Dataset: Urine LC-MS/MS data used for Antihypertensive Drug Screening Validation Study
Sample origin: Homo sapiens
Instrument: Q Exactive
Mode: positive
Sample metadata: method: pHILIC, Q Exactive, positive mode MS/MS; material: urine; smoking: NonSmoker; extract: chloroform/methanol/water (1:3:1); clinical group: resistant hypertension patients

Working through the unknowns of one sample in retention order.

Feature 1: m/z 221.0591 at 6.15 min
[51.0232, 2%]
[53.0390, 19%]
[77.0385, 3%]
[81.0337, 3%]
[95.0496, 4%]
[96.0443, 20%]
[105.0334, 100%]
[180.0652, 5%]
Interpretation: Fragments with one fitting formula: 96.0443 C5H6NO+, 53.0390 C4H5+.

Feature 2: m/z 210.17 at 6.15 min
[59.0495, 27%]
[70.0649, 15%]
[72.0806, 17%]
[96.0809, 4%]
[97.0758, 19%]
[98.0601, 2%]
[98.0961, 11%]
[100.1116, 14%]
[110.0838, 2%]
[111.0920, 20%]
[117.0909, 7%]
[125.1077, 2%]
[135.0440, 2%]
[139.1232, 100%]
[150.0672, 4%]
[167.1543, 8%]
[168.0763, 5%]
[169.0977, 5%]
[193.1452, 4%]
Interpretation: Fragments with one fitting formula: 167.1543 C10H19N2+, 139.1232 C8H15N2+, 111.0920 C6H11N2+, 97.0758 C5H9N2+.

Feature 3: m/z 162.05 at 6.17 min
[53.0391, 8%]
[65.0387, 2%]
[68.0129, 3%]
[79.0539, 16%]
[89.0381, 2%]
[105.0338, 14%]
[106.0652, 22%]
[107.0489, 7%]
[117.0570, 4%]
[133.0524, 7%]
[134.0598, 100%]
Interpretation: No confident match or formula.

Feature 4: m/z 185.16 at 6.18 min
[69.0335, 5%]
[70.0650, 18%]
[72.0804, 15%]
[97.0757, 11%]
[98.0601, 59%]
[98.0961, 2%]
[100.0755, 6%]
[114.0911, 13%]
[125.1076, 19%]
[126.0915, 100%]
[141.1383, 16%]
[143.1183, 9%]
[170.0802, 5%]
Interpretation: No annotation.

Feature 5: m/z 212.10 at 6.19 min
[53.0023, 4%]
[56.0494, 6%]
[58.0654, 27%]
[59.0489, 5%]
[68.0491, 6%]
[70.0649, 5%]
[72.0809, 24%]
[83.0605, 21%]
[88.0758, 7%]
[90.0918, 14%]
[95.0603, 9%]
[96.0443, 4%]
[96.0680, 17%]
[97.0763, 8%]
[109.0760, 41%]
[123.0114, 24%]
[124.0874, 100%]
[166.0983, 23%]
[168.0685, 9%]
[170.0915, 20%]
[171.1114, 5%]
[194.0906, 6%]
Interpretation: Fragments with one fitting formula: 97.0763 C5H9N2+, 90.0918 C4H12NO+, 88.0758 C4H10NO+, 83.0605 C4H7N2+, 72.0809 C4H10N+, 70.0649 C4H8N+, 68.0491 C4H6N+, 59.0489 C3H7O+, 58.0654 C3H8N+, 56.0494 C3H6N+.

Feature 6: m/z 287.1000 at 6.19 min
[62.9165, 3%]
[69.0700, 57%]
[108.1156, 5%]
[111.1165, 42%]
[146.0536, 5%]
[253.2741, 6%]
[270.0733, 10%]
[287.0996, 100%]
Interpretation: Fragments with one fitting formula: 69.0700 C5H9+.

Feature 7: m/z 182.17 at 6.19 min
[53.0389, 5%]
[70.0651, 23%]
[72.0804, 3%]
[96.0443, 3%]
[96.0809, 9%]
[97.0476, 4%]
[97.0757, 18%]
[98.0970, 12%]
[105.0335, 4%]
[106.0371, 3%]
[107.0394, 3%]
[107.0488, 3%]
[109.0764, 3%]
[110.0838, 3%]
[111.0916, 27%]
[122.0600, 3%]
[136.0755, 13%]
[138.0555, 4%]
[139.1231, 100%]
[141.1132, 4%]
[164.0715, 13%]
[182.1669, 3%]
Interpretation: Unknown.

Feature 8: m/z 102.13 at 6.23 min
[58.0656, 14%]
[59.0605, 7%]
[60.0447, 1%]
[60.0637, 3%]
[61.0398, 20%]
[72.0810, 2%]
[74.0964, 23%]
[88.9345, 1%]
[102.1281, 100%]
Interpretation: Fragments with one fitting formula: 58.0656 C3H8N+.

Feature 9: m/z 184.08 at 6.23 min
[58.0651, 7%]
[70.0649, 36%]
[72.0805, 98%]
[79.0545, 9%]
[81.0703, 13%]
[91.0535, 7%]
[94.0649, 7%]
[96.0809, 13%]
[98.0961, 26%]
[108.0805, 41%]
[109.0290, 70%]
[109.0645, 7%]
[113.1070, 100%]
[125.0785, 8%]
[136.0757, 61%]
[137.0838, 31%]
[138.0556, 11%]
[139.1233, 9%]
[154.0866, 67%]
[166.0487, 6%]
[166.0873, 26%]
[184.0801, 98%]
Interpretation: Fragments with one fitting formula: 136.0757 C8H10NO+, 113.1070 C6H13N2+, 109.0645 C7H9O+, 108.0805 C7H10N+, 98.0961 C6H12N+, 96.0809 C6H10N+, 94.0649 C6H8N+, 81.0703 C6H9+, 79.0545 C6H7+, 72.0805 C4H10N+, 70.0649 C4H8N+, 58.0651 C3H8N+.

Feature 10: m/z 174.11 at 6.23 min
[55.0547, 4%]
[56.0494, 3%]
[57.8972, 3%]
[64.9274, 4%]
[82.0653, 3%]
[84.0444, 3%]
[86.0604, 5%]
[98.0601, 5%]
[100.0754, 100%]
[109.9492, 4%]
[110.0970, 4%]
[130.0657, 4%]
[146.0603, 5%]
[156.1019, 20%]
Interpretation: Fragments with one fitting formula: 100.0754 C5H10NO+, 98.0601 C5H8NO+.

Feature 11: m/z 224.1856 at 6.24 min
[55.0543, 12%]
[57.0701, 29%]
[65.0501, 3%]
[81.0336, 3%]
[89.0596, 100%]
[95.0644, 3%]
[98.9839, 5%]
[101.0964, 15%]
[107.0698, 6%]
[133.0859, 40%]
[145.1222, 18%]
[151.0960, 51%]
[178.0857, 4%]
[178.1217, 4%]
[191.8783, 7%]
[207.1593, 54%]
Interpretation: Fragments with one fitting formula: 107.0698 C4H11O3+.

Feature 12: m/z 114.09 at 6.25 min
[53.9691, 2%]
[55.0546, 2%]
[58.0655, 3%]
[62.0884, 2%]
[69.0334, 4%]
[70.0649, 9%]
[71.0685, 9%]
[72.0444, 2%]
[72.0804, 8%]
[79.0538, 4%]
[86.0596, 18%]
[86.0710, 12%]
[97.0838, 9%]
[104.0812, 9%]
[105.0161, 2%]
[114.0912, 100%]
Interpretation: Fragments with one fitting formula: 86.0710 C3H8N3+, 86.0596 C4H8NO+, 72.0804 C4H10N+, 72.0444 C3H6NO+, 70.0649 C4H8N+, 69.0334 C4H5O+, 58.0655 C3H8N+, 55.0546 C4H7+.

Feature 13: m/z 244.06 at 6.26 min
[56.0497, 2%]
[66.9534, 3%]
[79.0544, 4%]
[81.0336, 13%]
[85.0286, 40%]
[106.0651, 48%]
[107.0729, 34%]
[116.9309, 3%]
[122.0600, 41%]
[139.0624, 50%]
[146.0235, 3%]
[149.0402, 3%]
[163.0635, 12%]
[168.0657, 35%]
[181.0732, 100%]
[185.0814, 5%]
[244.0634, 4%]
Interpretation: Fragments with one fitting formula: 168.0657 C8H10NO3+, 122.0600 C7H8NO+, 106.0651 C7H8N+, 85.0286 C4H5O2+, 81.0336 C5H5O+.

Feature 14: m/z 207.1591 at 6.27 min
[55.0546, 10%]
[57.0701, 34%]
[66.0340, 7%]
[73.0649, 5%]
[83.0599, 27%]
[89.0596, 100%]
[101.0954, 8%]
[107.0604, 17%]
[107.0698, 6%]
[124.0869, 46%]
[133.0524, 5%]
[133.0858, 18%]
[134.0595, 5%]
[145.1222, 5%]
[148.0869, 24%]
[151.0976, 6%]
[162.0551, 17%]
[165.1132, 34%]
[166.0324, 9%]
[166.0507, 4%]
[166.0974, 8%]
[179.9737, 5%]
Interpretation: Fragments with one fitting formula: 165.1132 C8H13N4+, 151.0976 C7H11N4+, 148.0869 C8H10N3+, 133.0858 C6H13O3+, 124.0869 C6H10N3+, 107.0698 C4H11O3+, 107.0604 C6H7N2+, 89.0596 C4H9O2+, 83.0599 C4H7N2+, 73.0649 C4H9O+, 66.0340 C4H4N+, 57.0701 C4H9+.

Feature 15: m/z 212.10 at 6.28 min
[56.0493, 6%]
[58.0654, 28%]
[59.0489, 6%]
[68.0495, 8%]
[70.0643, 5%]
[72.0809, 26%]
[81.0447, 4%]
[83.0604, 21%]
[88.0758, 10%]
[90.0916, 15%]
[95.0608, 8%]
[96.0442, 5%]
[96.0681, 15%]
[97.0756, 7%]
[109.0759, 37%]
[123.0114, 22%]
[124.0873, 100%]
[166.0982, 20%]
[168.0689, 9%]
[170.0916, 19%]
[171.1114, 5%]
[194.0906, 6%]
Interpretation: Fragments with one fitting formula: 97.0756 C5H9N2+, 90.0916 C4H12NO+, 88.0758 C4H10NO+, 83.0604 C4H7N2+, 72.0809 C4H10N+, 68.0495 C4H6N+, 59.0489 C3H7O+, 58.0654 C3H8N+, 56.0493 C3H6N+.

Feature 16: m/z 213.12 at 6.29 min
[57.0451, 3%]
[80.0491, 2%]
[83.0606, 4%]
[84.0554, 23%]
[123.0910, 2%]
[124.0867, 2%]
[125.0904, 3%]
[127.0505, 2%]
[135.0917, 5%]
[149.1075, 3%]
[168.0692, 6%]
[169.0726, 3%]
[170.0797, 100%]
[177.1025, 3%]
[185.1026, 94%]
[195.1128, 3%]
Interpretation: No annotation.

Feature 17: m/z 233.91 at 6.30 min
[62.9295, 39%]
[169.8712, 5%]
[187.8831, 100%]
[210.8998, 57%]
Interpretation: Reads as inorganic or metal-containing ion.

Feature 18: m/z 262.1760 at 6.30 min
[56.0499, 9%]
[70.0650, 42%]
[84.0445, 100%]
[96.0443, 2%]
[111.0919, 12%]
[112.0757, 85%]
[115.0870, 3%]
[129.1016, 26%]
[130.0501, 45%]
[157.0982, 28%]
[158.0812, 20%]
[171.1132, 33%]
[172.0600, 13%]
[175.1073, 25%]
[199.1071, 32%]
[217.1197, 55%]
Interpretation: Fragments with one fitting formula: 171.1132 C8H15N2O2+, 158.0812 C7H12NO3+, 130.0501 C5H8NO3+, 112.0757 C6H10NO+, 111.0919 C6H11N2+, 84.0445 C4H6NO+, 70.0650 C4H8N+, 56.0499 C3H6N+.

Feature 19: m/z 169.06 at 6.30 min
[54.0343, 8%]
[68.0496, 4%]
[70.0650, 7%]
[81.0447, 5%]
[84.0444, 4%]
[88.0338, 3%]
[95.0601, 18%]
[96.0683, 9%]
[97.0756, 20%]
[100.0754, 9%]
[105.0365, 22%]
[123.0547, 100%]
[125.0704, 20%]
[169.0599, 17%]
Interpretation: Fragments with one fitting formula: 125.0704 C6H9N2O+, 100.0754 C5H10NO+, 97.0756 C5H9N2+, 95.0601 C5H7N2+, 81.0447 C4H5N2+, 70.0650 C4H8N+, 54.0343 C3H4N+.

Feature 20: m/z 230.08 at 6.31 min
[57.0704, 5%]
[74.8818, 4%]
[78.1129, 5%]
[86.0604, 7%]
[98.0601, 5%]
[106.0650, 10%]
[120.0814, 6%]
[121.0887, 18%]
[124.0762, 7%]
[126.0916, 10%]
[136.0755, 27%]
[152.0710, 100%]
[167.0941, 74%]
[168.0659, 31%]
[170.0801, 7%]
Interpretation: Fragments with one fitting formula: 168.0659 C8H10NO3+, 152.0710 C8H10NO2+, 136.0755 C8H10NO+, 126.0916 C7H12NO+, 106.0650 C7H8N+, 86.0604 C4H8NO+.

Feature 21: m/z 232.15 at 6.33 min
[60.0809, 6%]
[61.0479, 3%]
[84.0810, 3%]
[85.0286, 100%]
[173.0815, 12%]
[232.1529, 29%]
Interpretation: Not annotated.

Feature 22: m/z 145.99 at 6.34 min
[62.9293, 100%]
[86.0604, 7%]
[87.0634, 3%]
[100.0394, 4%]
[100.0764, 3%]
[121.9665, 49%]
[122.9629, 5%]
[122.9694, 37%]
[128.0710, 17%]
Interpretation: Reads as inorganic or metal-containing ion.
